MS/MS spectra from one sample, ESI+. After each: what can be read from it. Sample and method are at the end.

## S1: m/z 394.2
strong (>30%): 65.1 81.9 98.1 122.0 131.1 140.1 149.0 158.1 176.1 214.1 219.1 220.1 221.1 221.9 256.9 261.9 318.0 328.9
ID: Ion formula probably C24H28NO2S+. Another ion of the same compound would help confirm this. Retention time: 3.2 min.

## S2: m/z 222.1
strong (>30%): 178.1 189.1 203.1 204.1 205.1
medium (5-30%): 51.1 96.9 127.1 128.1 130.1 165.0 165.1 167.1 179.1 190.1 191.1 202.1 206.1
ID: Ion formula probably C16H16N+. A better scan would help confirm this. Confidence 0.83. Retention time: 3.4 min.

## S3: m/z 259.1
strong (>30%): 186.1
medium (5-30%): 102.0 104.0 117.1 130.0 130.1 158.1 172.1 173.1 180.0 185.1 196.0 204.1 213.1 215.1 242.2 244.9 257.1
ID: [M+H]+ of C13H10N2O4; best candidate, uncertain: Thalidomide, O=C1N=C(O)CCC1N1C(=O)c2ccccc2C1=O. Retention time: 3.4 min.

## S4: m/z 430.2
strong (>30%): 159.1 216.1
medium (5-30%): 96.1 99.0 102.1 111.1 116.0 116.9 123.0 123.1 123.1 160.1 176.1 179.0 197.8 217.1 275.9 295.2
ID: [M+H]+ of C21H35NO8, probably COC(=O)CCC(=O)OCCN1C(C)(C)CC(OC(=O)CCC(=O)OC)CC1(C)C. A better scan would help confirm this. Confidence 0.70. Retention time: 3.4 min.
Structure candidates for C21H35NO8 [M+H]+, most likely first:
0.70 COC(=O)CCC(=O)OCCN1C(C)(C)CC(OC(=O)CCC(=O)OC)CC1(C)C
0.30 other

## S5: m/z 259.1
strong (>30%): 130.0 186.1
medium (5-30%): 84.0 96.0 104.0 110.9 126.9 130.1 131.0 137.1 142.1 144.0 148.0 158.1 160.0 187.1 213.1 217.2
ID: [M+H]+ of C13H10N2O4; best candidate, uncertain: Thalidomide, O=C1N=C(O)CCC1N1C(=O)c2ccccc2C1=O. Confidence 0.58. Retention time: 3.5 min.
Structure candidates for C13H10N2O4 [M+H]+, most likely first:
0.58 Thalidomide, O=C1N=C(O)CCC1N1C(=O)c2ccccc2C1=O
0.42 other

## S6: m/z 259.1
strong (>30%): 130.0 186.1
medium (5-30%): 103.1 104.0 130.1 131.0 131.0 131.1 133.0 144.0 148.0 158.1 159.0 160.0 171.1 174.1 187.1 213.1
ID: [M+H]+ of C13H10N2O4; best candidate, uncertain: Thalidomide, O=C1N=C(O)CCC1N1C(=O)c2ccccc2C1=O. Confidence 0.58. Retention time: 3.5 min.
Structure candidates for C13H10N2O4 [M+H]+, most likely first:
0.58 Thalidomide, O=C1N=C(O)CCC1N1C(=O)c2ccccc2C1=O
0.42 other

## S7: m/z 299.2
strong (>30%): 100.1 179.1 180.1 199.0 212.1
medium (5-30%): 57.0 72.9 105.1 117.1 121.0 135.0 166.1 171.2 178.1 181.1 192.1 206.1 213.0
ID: Ion formula probably C18H23N2S+. Class: Benzothiazines. Confidence 0.56. Retention time: 3.6 min.

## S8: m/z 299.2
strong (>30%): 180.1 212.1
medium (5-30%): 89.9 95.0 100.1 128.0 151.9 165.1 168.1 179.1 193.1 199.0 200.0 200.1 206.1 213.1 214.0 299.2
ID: Ion formula probably C18H23N2S+. Class: Benzothiazines. Confidence 0.56. Retention time: 3.7 min.

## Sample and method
Acquired on: maXis
Dose: 10 µM
Run type: standard
Extract: methanol
Data set: NIH Pharmacologically Active Library
Accession: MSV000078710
